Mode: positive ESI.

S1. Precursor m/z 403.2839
81.0698:811[C6H9+] 93.0698:606[C7H9+] 95.0854:999[C7H11+] 107.0854:787[C8H11+] 109.1010:732[C8H13+] 119.0854:509[C9H11+] 121.1010:768[C9H13+] 135.1166:547[C10H15+] 367.2627:527[C25H35O2+ (2 H2O lost)] 385.2763:500
Tentatively terpestacin, CC1=CCC2(C)C(=O)C(O)=C(C(C)CO)C2CC=C(C)C(O)CCC(C)=CCC1 (C25H38O4, [M+H]+). tR 5.6 min.
Chance of each structure for C25H38O4 [M+H]+: terpestacin, CC1=CCC2(C)C(=O)C(O)=C(C(C)CO)C2CC=C(C)C(O)CCC(C)=CCC1: 51%; not listed: 49%

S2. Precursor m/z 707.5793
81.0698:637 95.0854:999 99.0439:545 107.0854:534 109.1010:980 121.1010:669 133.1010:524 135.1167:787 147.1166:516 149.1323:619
Tentative formulas, best first: C43H79O7+ (100% of fragment height). If right, neutral C43H78O7, [M+H]+. If C43H79O7+: fragment formulas: 149.1323 C11H17+, 147.1166 C11H15+, 135.1167 C10H15+, 133.1010 C10H13+, 121.1010 C9H13+, 109.1010 C8H13+, 107.0854 C8H11+, 99.0439 C5H7O2+, 95.0854 C7H11+, 81.0698 C6H9+. tR 5.5 min.

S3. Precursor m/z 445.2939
85.0646:140[C5H9O+] 105.0697:185[C8H9+] 143.0852:142[C11H11+] 188.1429:456 267.1736:202[C19H23O+] 285.1842:999[C19H25O2+] 286.1881:155 409.2719:208[C27H37O3+ (2 H2O lost)] 427.2815:498 445.2943:333[precursor]
C27H41O5+; most likely C27H40O5 as [M+H]+. No structure assigned. Likely class: Steroids and steroid derivatives. tR 5.4 min.

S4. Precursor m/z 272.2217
57.0701:385[C4H9+] 71.0855:368[C5H11+] 85.1011:379[C6H13+] 90.0548:999[C3H8NO2+] 95.0854:282[C7H11+] 99.0803:115[C6H11O+] 109.1010:342[C8H13+] 165.1635:582[C12H21+] 254.2111:278[C15H28NO2+ (H2O lost)] 272.2217:281[precursor]
Tentatively the lipid FA 12:0 amide of alanine (C15H29NO3, [M+H]+). tR 5.6 min.

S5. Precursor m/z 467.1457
69.0698:443[C5H9+] 83.0490:437[C5H7O+] 97.0647:586[C6H9O+] 111.0803:488[C7H11O+] 121.1009:279[C9H13+] 123.1166:294[C9H15+] 355.2623:434 389.1143:409[C21H22ClO5+ (C2H6O3 lost)] 449.1350:999[C23H26ClO7+ (H2O lost)] 449.3425:504
Best ion formula, uncertain: C23H28ClO8+. A better scan would help confirm this. tR 5.5 min.

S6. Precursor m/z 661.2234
259.0960:38[C15H15O4+] 423.2883:60 463.2110:37[C28H31O6+] 513.1895:56[C31H29O7+] 531.1599:36[C28H28NaO9+] 545.2135:46[C30H34NaO8+] 573.2079:522[C31H34NaO9+ (C3H4O3 lost)] 574.2115:102 601.2031:90[C32H34NaO10+ (C2H4O2 lost)] 661.2235:999[precursor]
[M+Na]+ of C34H38O12, probably CC(=O)OC1(C)C(=O)C2=COC3(C=C2C(=C2C(=O)C(C)(OC(C)=O)C(=O)C4=COC5(CCCC(C)O5)CC42)C1=O)CCCC(C)O3. tR 5.4 min.
Chance of each structure for C34H38O12 [M+Na]+: CC(=O)OC1(C)C(=O)C2=COC3(C=C2C(=C2C(=O)C(C)(OC(C)=O)C(=O)C4=COC5(CCCC(C)O5)CC42)C1=O)CCCC(C)O3: 75%; not listed: 25%

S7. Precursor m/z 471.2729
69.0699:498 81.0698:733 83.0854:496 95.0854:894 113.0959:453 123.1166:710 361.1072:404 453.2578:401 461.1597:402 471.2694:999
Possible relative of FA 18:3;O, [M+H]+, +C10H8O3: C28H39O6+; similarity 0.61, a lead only. Tentative formulas, best first: C28H39O6+ (76% of fragment height). If C28H39O6+: fragment formulas: 123.1166 C9H15+, 113.0959 C7H13O+, 95.0854 C7H11+, 83.0854 C6H11+, 81.0698 C6H9+, 69.0699 C5H9+. tR 5.6 min.

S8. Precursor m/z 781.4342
71.0491:470[C4H7O+] 85.0282:969[C4H5O2+] 109.0282:238[C6H5O2+] 127.0387:422[C6H7O3+] 129.0544:355[C6H9O3+] 157.1008:277[C12H13+] 187.0597:279[C8H11O5+] 205.0703:428[C8H13O6+] 253.1946:999[C19H25+] 271.2051:190[C19H27O+]
C41H65O14+; most likely C41H64O14 as [M+H]+. No structure assigned. Likely class: Steroids and steroid derivatives. tR 5.6 min.

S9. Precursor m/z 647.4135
69.0698:229[C5H9+] 97.0646:419[C6H9O+] 187.1478:245[C14H19+] 189.1634:579[C14H21+] 205.1584:232[C14H21O+] 273.1844:325[C18H25O2+] 355.2622:488[C24H35O2+] 431.3296:205 449.3403:999[C31H45O2+] 467.3507:703[C31H47O3+]
C37H59O9+; most likely C37H58O9 as [M+H]+. No structure assigned. tR 5.5 min.

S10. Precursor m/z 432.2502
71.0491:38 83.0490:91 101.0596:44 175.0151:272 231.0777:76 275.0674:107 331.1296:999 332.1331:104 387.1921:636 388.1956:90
Tentative formulas, best first: C21H39NO6P+ (85% of fragment height). Neutral losses: C2H7N to 387.1921. Fragments with one fitting formula: 83.0490 C5H7O+. tR 5.6 min.

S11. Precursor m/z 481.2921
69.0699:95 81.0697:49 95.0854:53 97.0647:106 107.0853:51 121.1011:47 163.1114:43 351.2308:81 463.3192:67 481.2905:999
Tentative formulas, best first: C30H41O5+ (90% of fragment height). Fragments with one fitting formula: 163.1114 C11H15O+, 121.1011 C9H13+, 107.0853 C8H11+, 97.0647 C6H9O+, 95.0854 C7H11+, 81.0697 C6H9+, 69.0699 C5H9+. tR 5.3 min.

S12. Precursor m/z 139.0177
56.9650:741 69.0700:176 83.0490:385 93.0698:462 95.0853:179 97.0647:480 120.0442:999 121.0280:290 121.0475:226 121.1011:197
Reads as calcium adduct ion (CaC4H7N2O+). A better scan would help confirm this. tR 5.5 min.

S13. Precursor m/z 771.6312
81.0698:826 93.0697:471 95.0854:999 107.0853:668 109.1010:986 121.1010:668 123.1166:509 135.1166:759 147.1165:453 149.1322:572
Fragments with one fitting formula: 149.1322 C11H17+, 147.1165 C11H15+, 135.1166 C10H15+, 123.1166 C9H15+, 121.1010 C9H13+, 109.1010 C8H13+, 107.0853 C8H11+, 95.0854 C7H11+, 93.0697 C7H9+, 81.0698 C6H9+. tR 5.5 min.

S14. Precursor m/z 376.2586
57.0702:59[C4H9+] 209.1283:48[C11H17N2O2+] 218.1285:10[C12H16N3O+] 275.1750:19[C16H23N2O2+] 292.2014:50[C16H26N3O2+ (C5H8O lost)] 293.1846:65[C16H25N2O3+ (C5H9N lost)] 302.1858:120[C17H24N3O2+ (C4H10O lost)] 303.1886:14 358.2471:14[C21H32N3O2+ (H2O lost)] 376.2585:999[precursor]
[M+H]+ of C21H33N3O3, probably CC(C)(C)C(=O)Nc1cc(NC(=O)C(C)(C)C)cc(NC(=O)C(C)(C)C)c1. Likely class: Benzene and substituted derivatives. tR 5.6 min.
Chance of each structure for C21H33N3O3 [M+H]+: CC(C)(C)C(=O)Nc1cc(NC(=O)C(C)(C)C)cc(NC(=O)C(C)(C)C)c1: 76%; not listed: 24%

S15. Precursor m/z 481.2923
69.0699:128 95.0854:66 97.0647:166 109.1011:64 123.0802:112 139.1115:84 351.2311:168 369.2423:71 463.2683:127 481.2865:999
Tentative formulas, best first: C30H41O5+ (82% of fragment height). Fragments with one fitting formula: 139.1115 C9H15O+, 123.0802 C8H11O+, 109.1011 C8H13+, 97.0647 C6H9O+, 95.0854 C7H11+, 69.0699 C5H9+. tR 5.6 min.

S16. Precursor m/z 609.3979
81.0698:222[C6H9+] 85.0647:386[C5H9O+] 123.1166:404[C9H15+] 141.1272:999[C9H17O+] 163.0599:164[C6H11O5+] 194.1173:145 269.1898:500[C19H25O+] 271.2053:307[C19H27O+] 393.3147:324 411.3249:872[C28H43O2+]
C34H57O9+; most likely C34H56O9 as [M+H]+. No structure assigned. tR 5.5 min.

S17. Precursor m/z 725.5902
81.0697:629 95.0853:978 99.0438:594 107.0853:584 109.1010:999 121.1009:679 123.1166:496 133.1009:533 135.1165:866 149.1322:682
Tentative formulas, best first: C43H81O8+ (100% of fragment height). If right, neutral C43H80O8, [M+H]+. If C43H81O8+: main product ions: 149.1322 C11H17+, 135.1165 C10H15+, 133.1009 C10H13+, 123.1166 C9H15+, 121.1009 C9H13+, 109.1010 C8H13+, 107.0853 C8H11+, 99.0438 C5H7O2+, 95.0853 C7H11+, 81.0697 C6H9+. tR 5.5 min.

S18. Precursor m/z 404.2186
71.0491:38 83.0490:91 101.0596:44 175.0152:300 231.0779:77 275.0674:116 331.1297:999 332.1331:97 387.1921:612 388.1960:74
Reads as metal adduct ion. tR 5.7 min.

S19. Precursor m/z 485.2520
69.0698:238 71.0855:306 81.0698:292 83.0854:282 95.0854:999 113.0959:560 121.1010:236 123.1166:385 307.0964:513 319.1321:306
Fragments with one fitting formula: 123.1166 C9H15+, 121.1010 C9H13+, 113.0959 C7H13O+, 95.0854 C7H11+, 83.0854 C6H11+, 81.0698 C6H9+, 71.0855 C5H11+, 69.0698 C5H9+. tR 5.3 min.

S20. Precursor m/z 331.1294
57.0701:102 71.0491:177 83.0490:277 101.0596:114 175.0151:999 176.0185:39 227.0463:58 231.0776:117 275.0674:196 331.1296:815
Tentative formulas, best first: C15H24O6P+ (91% of fragment height); C20H20NaO3+ (87% of fragment height). If right, neutral C15H23O6P, [M+H]+. If C15H24O6P+: main product ions: 275.0674 C11H16O6P+, 231.0776 C10H16O4P+, 227.0463 C10H12O4P+, 175.0151 C6H8O4P+, 101.0596 C5H9O2+, 83.0490 C5H7O+, 71.0491 C4H7O+, 57.0701 C4H9+. Neutral losses: C4H8 to 275.0674. tR 5.7 min.

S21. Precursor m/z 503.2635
69.0699:545[C5H9+] 81.0698:676[C6H9+] 83.0855:639[C6H11+] 95.0854:999[C7H11+] 107.0854:314[C8H11+] 113.0959:426[C7H13O+] 121.1012:293[C9H13+] 123.1166:786[C9H15+] 185.0959:952[C13H13O+] 227.1062:758[C15H15O2+]
Best ion formula, uncertain: C28H39O8+. tR 5.6 min.

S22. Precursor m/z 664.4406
69.0699:165[C5H9+] 97.0647:209[C6H9O+] 189.1635:372[C14H21+] 273.1844:199[C18H25O2+] 355.2621:344[C24H35O2+] 449.3405:999 450.3441:173 467.3509:960[C31H47O3+] 468.3545:181 485.3620:215[C31H49O4+]
C37H62NO9+; most likely C37H58O9 as [M+NH4]+. No structure assigned. tR 5.5 min.

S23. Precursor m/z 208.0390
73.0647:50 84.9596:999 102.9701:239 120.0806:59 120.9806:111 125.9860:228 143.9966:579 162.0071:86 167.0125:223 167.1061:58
Reads as calcium adduct ion (CaC7H10N3O2+). tR 5.5 min.

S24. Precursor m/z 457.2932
69.0699:323[C5H9+] 81.0698:470[C6H9+] 83.0854:330[C6H11+] 95.0854:519[C7H11+] 107.0854:267[C8H11+] 121.1010:238[C9H13+] 123.1166:462[C9H15+] 421.2715:330[C28H37O3+ (2 H2O lost)] 439.2819:592 457.2950:999[precursor]
Ion formula C28H41O5+; adduct and structure open. Likely class: Steroids and steroid derivatives. tR 5.3 min.

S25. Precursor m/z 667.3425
95.0853:19[C7H11+] 123.1166:19[C9H15+] 155.0702:27[C8H11O3+] 187.0593:22[C8H11O5+] 203.0524:34[C6H12NaO6+] 245.0627:233[C8H14NaO7+] 445.2701:64[C28H38NaO3+] 505.2914:161[C30H42NaO5+] 506.2954:24 667.3434:999[precursor]
Ion formula C36H52NaO10+; adduct and structure open. A better scan would help confirm this. tR 5.4 min.

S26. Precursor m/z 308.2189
69.0699:13[C5H9+] 81.0697:17[C6H9+] 85.0283:14[C4H5O2+] 95.0854:18[C7H11+] 105.0698:10[C8H9+] 107.0853:11[C8H11+] 109.1010:14[C8H13+] 291.0779:24 291.1953:22 308.2191:999[precursor]
C16H31NNaO3+; most likely C16H31NO3 as [M+Na]+. No structure assigned. Likely class: Carboxylic acids and derivatives. Another ion of the same compound would help confirm this. tR 5.7 min.

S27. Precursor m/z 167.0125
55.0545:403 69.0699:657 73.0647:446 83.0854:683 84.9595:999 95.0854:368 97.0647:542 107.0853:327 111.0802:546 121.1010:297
Reads as inorganic or metal-containing ion. A better scan would help confirm this. tR 5.4 min.

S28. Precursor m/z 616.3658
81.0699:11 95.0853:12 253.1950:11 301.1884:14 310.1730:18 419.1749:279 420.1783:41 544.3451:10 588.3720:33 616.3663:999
Best ion formula, uncertain: C30H51N5NaO7+. tR 5.6 min.

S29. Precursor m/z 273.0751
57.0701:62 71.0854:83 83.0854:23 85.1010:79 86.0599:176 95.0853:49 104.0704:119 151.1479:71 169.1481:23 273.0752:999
C15H13O5+; most likely C15H12O5 as [M+H]+. No structure assigned. tR 5.4 min.

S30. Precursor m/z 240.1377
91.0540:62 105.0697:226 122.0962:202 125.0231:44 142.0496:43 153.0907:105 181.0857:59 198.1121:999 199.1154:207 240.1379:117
C16H18NO+; most likely C16H17NO as [M+H]+. No structure assigned. Some main peaks are unassigned, so the spectrum may be mixed. tR 5.3 min.

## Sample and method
Organism or sample type: Alternaria
MS platform: Q Exactive
Sample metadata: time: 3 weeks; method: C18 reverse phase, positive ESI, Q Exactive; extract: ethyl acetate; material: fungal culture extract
Data set: Chemical and Genetic Fungal Diversity
